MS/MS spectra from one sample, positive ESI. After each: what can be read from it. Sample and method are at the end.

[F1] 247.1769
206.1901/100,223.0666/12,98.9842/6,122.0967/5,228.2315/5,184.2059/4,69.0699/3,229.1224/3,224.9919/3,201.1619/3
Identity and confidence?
Ion formula probably C13H24N2NaO+. Some main peaks are unassigned, so the spectrum may be mixed. Retention 5.6 min.

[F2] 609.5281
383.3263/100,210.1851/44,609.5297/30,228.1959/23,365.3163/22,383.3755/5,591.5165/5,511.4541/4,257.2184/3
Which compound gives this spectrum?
Tentative formulas, best first: C35H69N4O4+ (82% of fragment height). Retention 5.7 min.

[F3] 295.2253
231.1138/100,240.1190/48,69.0699/34 C5H9+,81.0698/31 C6H9+,222.1084/31,135.1168/25 C10H15+,95.0854/25 C7H11+,277.2157/24 C18H29O2+ loss of H2O,121.1010/21 C9H13+,125.0959/19 C8H13O+,147.1167/18 C11H15+,107.0854/17 C8H11+,93.0697/15 C7H9+,67.0542/15 C5H7+,149.1324/12 C11H17+,99.0803/10 C6H11O+,161.1325/10 C12H17+,109.1010/9 C8H13+,83.0854/9 C6H11+,133.1010/8 C10H13+,119.0856/8 C9H11+,213.1030/8,171.1162/8,105.0697/8 C8H9+,259.2049/8 C18H27O+ loss of 2 H2O,79.0543/8 C6H7+,97.0646/7 C6H9O+,165.1278/6 C11H17O+
What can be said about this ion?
Composition C18H31O3+; not identified further. (p = 1.00). Retention 5.8 min.

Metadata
Source given for the study: Mammalia
Instrument: Q Exactive
Study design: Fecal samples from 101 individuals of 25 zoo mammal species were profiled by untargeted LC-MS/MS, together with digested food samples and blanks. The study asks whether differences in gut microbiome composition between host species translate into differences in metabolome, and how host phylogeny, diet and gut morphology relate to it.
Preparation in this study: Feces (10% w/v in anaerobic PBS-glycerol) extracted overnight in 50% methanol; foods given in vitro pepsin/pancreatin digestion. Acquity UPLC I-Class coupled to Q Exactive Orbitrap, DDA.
Method: LC-MS/MS, Q Exactive, DDA
Study: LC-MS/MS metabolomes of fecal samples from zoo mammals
